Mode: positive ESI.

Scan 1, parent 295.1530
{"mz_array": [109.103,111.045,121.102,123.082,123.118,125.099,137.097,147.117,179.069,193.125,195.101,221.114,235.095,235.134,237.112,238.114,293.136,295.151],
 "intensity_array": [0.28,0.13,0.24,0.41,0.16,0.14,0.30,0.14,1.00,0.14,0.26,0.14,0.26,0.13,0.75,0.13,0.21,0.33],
 "ion": ["C8H13+ (loss of C6H11NaO5)","C6H7O2+ (loss of C8H17NaO3)","C9H13+ (loss of C5H11NaO5)","C8H11O+ (loss of C6H13NaO4)","C9H15+ (loss of C5H9NaO5)","C8H13O+ (loss of C6H11NaO4)","C9H13O+ (loss of C5H11NaO4)","","C8H12NaO3+ (loss of C6H12O2)","C12H17O2+ (loss of C2H7NaO3)","C9H16NaO3+ (loss of C5H8O2)","","C11H16NaO4+ (loss of C3H8O)","","C11H18NaO4+ (loss of C3H6O)","","","C14H24NaO5+ (precursor)"]}
Best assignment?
Best ion formula, uncertain: C14H24NaO5+. A better scan would help confirm this. Confidence 0.65. Elutes at 664 s.
Structure candidates for C14H24O5 [M+Na]+, most likely first: 1,2-bis[(4S)-2,2-dimethyl-1,3-dioxolan-4-yl]but-3-en-2-ol, C=CC(O)(CC1COC(C)(C)O1)C1COC(C)(C)O1 0.10; something else 0.90

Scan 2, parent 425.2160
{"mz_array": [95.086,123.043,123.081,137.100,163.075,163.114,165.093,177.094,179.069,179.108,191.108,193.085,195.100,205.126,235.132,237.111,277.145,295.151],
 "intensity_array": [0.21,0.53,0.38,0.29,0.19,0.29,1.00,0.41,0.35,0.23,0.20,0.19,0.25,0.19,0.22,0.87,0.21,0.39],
 "ion": ["C7H11+","C5H8NaO2+","C8H11O+","","C8H12NaO2+","C11H15O+","C10H13O2+","C11H13O2+","C8H12NaO3+","C11H15O2+","","C9H14NaO3+","C9H16NaO3+","C13H17O2+","C12H20NaO3+ (loss of C8H14O5)","C11H18NaO4+ (loss of C9H16O4)","C14H22NaO4+ (loss of C6H12O4)",""]}
Which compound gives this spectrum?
Ion C20H34NaO8+, likely [M+Na]+ of C20H34O8; structure open. A better scan would help confirm this. Confidence 0.79. Elutes at 649 s.

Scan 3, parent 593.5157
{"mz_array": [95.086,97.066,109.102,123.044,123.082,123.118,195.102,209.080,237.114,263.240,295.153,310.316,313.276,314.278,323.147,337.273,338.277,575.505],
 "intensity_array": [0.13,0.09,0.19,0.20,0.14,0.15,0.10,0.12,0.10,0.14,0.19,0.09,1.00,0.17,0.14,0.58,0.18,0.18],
 "ion": ["C7H11+","C6H9O+","C8H13+","C7H7O2+","C8H11O+","C9H15+","C11H15O3+","","C13H17O4+","C18H31O+","","","C19H37O3+","","","","","C37H67O4+ (loss of H2O)"]}
What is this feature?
Best ion formula, uncertain: C37H69O5+. Elutes at 661 s.

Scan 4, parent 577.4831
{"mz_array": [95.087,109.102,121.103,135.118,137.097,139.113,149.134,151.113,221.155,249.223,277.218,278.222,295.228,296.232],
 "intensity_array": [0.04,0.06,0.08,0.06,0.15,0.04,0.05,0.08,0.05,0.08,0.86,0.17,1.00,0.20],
 "ion": ["C7H11+","C8H13+","C9H13+","C10H15+","C9H13O+","C9H15O+","C11H17+","C10H15O+","C14H21O2+","C17H29O+","C18H29O2+","","C18H31O3+",""]}
Identity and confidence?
Best ion formula, uncertain: C36H65O5+. A better scan would help confirm this. Confidence 0.62. Elutes at 647 s.

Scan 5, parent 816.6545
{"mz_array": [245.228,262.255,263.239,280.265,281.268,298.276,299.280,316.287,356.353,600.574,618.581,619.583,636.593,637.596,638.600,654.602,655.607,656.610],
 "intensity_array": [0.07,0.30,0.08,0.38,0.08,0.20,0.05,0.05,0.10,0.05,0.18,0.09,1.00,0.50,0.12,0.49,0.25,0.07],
 "ion": ["C18H29+","C18H32N+","C18H31O+","C18H34NO+","","C18H36NO2+","","C18H38NO3+","C22H46NO2+","","","","C40H78NO4+ (loss of C6H12O6)","C44H77O2+ (loss of C2H13NO8)","","","C44H79O3+ (loss of C2H11NO7)",""]}
Which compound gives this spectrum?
A weak lead: HexCer 40:1;O4, C46H89NO10, [M+H]+. Confidence 0.67. Elutes at 669 s.

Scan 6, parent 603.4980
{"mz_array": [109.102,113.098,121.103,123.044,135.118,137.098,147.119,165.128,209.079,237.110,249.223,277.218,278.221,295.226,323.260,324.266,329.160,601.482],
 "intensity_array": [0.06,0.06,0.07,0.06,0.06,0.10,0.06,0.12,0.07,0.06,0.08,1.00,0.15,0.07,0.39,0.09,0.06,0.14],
 "ion": ["C8H13+","C7H13O+","C9H13+","","C10H15+","C9H13O+","C11H15+","","","C11H18NaO4+","","","","C16H32NaO3+","","","",""]}
What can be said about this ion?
Ion C36H68NaO5+, likely [M+Na]+ of C36H68O5; structure open. A better scan would help confirm this. Confidence 0.73. Elutes at 672 s.
Structure candidates for C36H68O5 [M+Na]+, most likely first: 12-[(Z,12R)-12-hydroxyoctadec-9-enoyl]oxyoctadecanoic acid, CCCCCCC(O)CC=CCCCCCCCC(=O)OC(CCCCCC)CCCCCCCCCCC(=O)O 0.20; [(Z,12R)-12-hydroxyoctadec-9-enoyl] 12-hydroxyoctadecanoate, CCCCCCC(O)CC=CCCCCCCCC(=O)OC(=O)CCCCCCCCCCC(O)CCCCCC 0.06; something else 0.74

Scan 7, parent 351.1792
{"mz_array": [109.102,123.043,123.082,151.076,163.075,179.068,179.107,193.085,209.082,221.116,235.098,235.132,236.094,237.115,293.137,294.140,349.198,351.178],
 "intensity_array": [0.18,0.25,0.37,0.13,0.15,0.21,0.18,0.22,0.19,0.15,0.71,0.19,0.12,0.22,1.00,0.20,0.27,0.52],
 "ion": ["C8H13+","C5H8NaO2+","C8H11O+","","C8H12NaO2+ (loss of C9H16O4)","C8H12NaO3+ (loss of C9H16O3)","","C9H14NaO3+ (loss of C8H14O3)","","C11H18NaO3+ (loss of C6H10O3)","C11H16NaO4+ (loss of C6H12O2)","C12H20NaO3+ (loss of C5H8O3)","","C13H17O4+ (loss of C4H11NaO2)","C14H22NaO5+ (loss of C3H6O)","","","C17H28NaO6+ (precursor)"]}
Best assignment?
Ion C17H28NaO6+, likely [M+Na]+ of C17H28O6; structure open. Confidence 0.78. Elutes at 650 s.

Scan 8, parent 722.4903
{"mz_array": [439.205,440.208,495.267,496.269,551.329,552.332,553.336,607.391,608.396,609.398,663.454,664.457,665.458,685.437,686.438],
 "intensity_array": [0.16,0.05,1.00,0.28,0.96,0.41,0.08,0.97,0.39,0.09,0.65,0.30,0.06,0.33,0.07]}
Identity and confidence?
Best ion formula, uncertain: C39H71NaO8P+. The selected precursor is its M+1 isotope peak. Elutes at 692 s.

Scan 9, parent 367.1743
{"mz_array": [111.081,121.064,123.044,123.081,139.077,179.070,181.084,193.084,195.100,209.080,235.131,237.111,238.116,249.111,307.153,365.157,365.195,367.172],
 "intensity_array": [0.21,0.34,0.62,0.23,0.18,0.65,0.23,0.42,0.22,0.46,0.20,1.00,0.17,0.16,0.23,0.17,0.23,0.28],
 "ion": ["C7H11O+","C6H10NaO+","","","C8H11O2+","C8H12NaO3+ (loss of C9H16O4)","C8H14NaO3+ (loss of C9H14O4)","C9H14NaO3+ (loss of C8H14O4)","C9H16NaO3+ (loss of C8H12O4)","","C12H20NaO3+ (loss of C5H8O4)","C11H18NaO4+ (loss of C6H10O3)","","C12H18NaO4+ (loss of C5H10O3)","C15H24NaO5+ (loss of C2H4O2)","","","C17H28NaO7+ (precursor)"]}
What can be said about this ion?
Best ion formula, uncertain: C17H28NaO7+. The call may need more than this one scan. Confidence 0.70. Elutes at 719 s.

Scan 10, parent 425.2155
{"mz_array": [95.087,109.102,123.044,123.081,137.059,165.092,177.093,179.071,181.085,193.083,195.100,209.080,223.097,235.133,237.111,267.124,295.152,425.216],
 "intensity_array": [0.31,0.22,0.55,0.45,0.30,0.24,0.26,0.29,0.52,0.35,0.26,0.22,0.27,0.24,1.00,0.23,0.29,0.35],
 "ion": ["C7H11+","C8H13+","","C8H11O+","C6H10NaO2+","","C11H13O2+","","C8H14NaO3+","C9H14NaO3+","C9H16NaO3+","","","","C11H18NaO4+ (loss of C9H16O4)","","C14H24NaO5+ (loss of C6H10O3)","C20H34NaO8+ (precursor)"]}
Annotation?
Best ion formula, uncertain: C20H34NaO8+. A better scan would help confirm this. Confidence 0.53. Elutes at 680 s.

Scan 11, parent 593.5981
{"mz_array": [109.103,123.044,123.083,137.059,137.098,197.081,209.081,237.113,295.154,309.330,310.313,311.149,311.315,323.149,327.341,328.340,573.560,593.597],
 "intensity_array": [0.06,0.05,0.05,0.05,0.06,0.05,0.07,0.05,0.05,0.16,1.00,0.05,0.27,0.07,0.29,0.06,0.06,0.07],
 "ion": ["C8H13+","C7H7O2+","C8H11O+","","C9H13O+","","","","","C20H41N2+","C20H40NO+","","","","C20H43N2O+","","",""]}
Best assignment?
Tentatively CCCCCCCCCCCCCCCCCC(=O)NCCNC(=O)CCCCCCCCCCCCCCCCC or a related isomer (C38H76N2O2, [M+H]+). Confidence 0.66. Elutes at 689 s.
Structure candidates for C38H76N2O2 [M+H]+, most likely first: CCCCCCCCCCCCCCCCCC(=O)NCCNC(=O)CCCCCCCCCCCCCCCCC 0.66; N-(2-aminoethyl)-N-octadecanoyloctadecanamide, CCCCCCCCCCCCCCCCCC(=O)N(CCN)C(=O)CCCCCCCCCCCCCCCCC 0.03; CC(C)CCCCCCCCCCCCCCC(=O)NCCNC(=O)CCCCCCCCCCCCCCC(C)C 0.03; something else 0.28

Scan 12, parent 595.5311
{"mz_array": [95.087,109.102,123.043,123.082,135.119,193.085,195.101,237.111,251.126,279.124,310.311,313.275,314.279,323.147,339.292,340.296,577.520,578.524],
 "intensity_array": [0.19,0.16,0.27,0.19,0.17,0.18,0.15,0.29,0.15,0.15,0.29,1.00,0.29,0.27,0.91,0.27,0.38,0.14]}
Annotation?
Best ion formula, uncertain: C37H71O5+. Elutes at 653 s.

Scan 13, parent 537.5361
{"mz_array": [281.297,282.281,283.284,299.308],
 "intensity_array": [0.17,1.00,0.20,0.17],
 "ion": ["C18H37N2+","C18H36NO+","","C18H39N2O+"]}
What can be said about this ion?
Tentatively N-[2-(hexadecanoylamino)ethyl]hexadecanamide, CCCCCCCCCCCCCCCC(=O)NCCNC(=O)CCCCCCCCCCCCCCC or a related isomer (C34H68N2O2, [M+H]+). Confidence 0.68. Elutes at 706 s.
Structure candidates for C34H68N2O2 [M+H]+, most likely first: N-[2-(hexadecanoylamino)ethyl]hexadecanamide, CCCCCCCCCCCCCCCC(=O)NCCNC(=O)CCCCCCCCCCCCCCC 0.68; something else 0.32

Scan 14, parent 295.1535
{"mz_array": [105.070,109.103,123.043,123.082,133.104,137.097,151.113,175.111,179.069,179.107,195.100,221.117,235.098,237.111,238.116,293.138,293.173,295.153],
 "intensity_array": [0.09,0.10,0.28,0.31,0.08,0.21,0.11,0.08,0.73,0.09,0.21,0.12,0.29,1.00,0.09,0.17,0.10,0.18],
 "ion": ["","C8H13+ (loss of C6H11NaO5)","C5H8NaO2+ (loss of C9H16O3)","C8H11O+ (loss of C6H13NaO4)","C10H13+ (loss of C4H11NaO5)","C9H13O+ (loss of C5H11NaO4)","C10H15O+ (loss of C4H9NaO4)","C10H16NaO+ (loss of C4H8O4)","C8H12NaO3+ (loss of C6H12O2)","","C9H16NaO3+ (loss of C5H8O2)","C11H18NaO3+ (loss of C3H6O2)","C11H16NaO4+ (loss of C3H8O)","C11H18NaO4+ (loss of C3H6O)","","","","C14H24NaO5+ (precursor)"]}
Identity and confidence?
Best ion formula, uncertain: C14H24NaO5+. A better scan would help confirm this. Confidence 0.77. Elutes at 714 s.
Structure candidates for C14H24O5 [M+Na]+, most likely first: 1,2-bis[(4S)-2,2-dimethyl-1,3-dioxolan-4-yl]but-3-en-2-ol, C=CC(O)(CC1COC(C)(C)O1)C1COC(C)(C)O1 0.12; something else 0.88

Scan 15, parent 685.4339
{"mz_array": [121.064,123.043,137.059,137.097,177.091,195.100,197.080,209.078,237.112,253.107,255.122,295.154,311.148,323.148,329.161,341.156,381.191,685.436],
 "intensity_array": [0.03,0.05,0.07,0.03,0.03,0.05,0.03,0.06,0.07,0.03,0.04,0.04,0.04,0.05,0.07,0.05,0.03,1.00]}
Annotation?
Ranked ion formulas (unconfirmed): C38H62NaO9+, score 0.11. Elutes at 690 s.

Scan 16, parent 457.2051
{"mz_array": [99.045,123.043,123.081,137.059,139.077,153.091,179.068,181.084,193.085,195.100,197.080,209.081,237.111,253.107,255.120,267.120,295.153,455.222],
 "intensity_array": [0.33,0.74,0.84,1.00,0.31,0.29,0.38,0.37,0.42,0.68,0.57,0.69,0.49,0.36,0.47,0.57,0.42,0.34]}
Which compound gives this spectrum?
Losses from the precursor: C6H10O5 to 295.153. Ranked ion formulas (unconfirmed): C20H34NaO10+, score 0.09. Elutes at 678 s.

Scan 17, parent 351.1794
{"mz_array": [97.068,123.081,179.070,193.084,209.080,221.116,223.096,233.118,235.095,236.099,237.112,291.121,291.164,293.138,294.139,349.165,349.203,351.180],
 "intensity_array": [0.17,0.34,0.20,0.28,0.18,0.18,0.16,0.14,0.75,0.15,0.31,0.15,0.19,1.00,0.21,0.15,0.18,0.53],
 "ion": ["","","C8H12NaO3+ (loss of C9H16O3)","C9H14NaO3+ (loss of C8H14O3)","","C11H18NaO3+ (loss of C6H10O3)","C10H16NaO4+ (loss of C7H12O2)","","C11H16NaO4+ (loss of C6H12O2)","","","C14H20NaO5+ (loss of C3H8O)","C17H23O4+ (loss of H5NaO2)","","","","","C17H28NaO6+ (precursor)"]}
Identity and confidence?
Ion C17H28NaO6+, likely [M+Na]+ of C17H28O6; structure open. Confidence 0.81. Elutes at 717 s.

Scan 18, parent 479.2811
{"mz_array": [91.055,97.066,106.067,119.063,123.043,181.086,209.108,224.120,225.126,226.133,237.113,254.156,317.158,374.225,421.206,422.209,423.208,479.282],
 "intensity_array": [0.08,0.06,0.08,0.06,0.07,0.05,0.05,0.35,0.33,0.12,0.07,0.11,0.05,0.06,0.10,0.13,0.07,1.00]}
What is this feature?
Low-mass fragments fit 106.067 C7H8N+, 91.055 C7H7+. Often a marker: 91.055 (benzyl or tropylium); isomers are possible. Elutes at 656 s.

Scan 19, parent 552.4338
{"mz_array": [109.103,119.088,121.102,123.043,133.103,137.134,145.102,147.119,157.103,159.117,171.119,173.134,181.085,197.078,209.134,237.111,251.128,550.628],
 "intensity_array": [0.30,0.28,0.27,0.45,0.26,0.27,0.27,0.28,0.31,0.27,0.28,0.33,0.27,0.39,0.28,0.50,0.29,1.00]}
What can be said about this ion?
Low-mass fragments fit 157.103 C12H13+, 137.134 C10H17+, 109.103 C8H13+. Elutes at 670 s.

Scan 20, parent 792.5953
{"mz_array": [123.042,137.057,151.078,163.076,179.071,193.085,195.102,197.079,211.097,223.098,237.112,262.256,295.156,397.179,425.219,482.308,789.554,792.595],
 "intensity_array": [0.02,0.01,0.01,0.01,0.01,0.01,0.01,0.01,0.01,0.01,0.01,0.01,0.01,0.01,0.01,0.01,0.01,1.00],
 "ion": ["C5H8NaO2+","C6H10NaO2+","C9H11O2+","","","C9H14NaO3+","","C8H14NaO4+","","","","C18H32N+","","","","","","C44H83NNaO9+ (precursor)"]}
What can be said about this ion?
A weak lead: HexCer 38:2;O3, C44H83NO9, [M+Na]+. This ion alone may not settle the call. Confidence 0.64. Elutes at 652 s.

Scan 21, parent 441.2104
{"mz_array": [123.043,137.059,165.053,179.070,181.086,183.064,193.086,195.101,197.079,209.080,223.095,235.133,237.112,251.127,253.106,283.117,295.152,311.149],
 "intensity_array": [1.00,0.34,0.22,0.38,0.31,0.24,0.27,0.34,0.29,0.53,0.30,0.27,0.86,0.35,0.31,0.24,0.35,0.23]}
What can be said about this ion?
Losses from the precursor: C6H10O4 to 295.152. Ranked ion formulas (unconfirmed): C20H34NaO9+, score 0.10. Elutes at 729 s.

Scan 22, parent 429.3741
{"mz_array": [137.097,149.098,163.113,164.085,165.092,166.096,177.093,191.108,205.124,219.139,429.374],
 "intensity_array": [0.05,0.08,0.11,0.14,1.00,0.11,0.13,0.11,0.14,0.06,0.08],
 "ion": ["C9H13O+","C10H13O+","C11H15O+","","C10H13O2+","","C11H13O2+","C12H15O2+","C13H17O2+","C14H19O2+","C29H49O2+ (precursor)"]}
Annotation?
Ion C29H49O2+, likely [M+H]+ of C29H48O2; structure open. Confidence 0.74. Elutes at 655 s.
Structure candidates for C29H48O2 [M+H]+, most likely first: C=C(C)CCCC(C)CCCC(C)CCCC1(C)CCc2c(C)c(O)c(C)c(C)c2O1 0.30; C=C(C)C(CCC(C)CCCC(C)C)CCC1(C)CCc2c(C)c(O)c(C)c(C)c2O1 0.03; something else 0.67

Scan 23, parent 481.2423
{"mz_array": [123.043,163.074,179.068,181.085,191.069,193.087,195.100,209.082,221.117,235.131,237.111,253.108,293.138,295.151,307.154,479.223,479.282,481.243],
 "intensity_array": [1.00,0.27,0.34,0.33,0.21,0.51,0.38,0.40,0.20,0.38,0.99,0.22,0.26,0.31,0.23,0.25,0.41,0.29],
 "ion": ["C5H8NaO2+","C8H12NaO2+","C8H12NaO3+","C8H14NaO3+","C9H12NaO3+","","C9H16NaO3+","","C11H18NaO3+","C12H20NaO3+","C11H18NaO4+","","C14H22NaO5+ (loss of C9H16O4)","","","","","C23H38NaO9+ (precursor)"]}
Identity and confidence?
Ion C23H38NaO9+, likely [M+Na]+ of C23H38O9; structure open. A better scan would help confirm this. Confidence 0.72. Elutes at 729 s.

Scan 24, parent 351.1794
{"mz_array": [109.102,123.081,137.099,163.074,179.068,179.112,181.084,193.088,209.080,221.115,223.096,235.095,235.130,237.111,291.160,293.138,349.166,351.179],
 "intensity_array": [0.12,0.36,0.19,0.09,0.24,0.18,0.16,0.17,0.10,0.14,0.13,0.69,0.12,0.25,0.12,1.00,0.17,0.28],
 "ion": ["C8H13+","C8H11O+","C9H13O+","C8H12NaO2+ (loss of C9H16O4)","C8H12NaO3+ (loss of C9H16O3)","","C8H14NaO3+ (loss of C9H14O3)","C11H13O3+ (loss of C6H15NaO3)","","C11H18NaO3+ (loss of C6H10O3)","C10H16NaO4+ (loss of C7H12O2)","C11H16NaO4+ (loss of C6H12O2)","","C11H18NaO4+ (loss of C6H10O2)","C15H24NaO4+ (loss of C2H4O2)","C14H22NaO5+ (loss of C3H6O)","","C17H28NaO6+ (precursor)"]}
Annotation?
Ion C17H28NaO6+, likely [M+Na]+ of C17H28O6; structure open. Confidence 0.70. Elutes at 684 s.

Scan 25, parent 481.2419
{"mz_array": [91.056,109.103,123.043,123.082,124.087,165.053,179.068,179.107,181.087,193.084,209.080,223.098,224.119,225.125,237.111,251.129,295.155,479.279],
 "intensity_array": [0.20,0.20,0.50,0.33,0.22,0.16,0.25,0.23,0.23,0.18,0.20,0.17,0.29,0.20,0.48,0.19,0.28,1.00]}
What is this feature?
Low-mass fragments fit 109.103 C8H13+. Elutes at 679 s.

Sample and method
Source given for the study: food metagenome
Acquired on: maXis
This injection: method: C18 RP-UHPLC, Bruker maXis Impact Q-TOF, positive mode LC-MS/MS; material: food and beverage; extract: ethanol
Data set: Global Foodomics dataset 3500
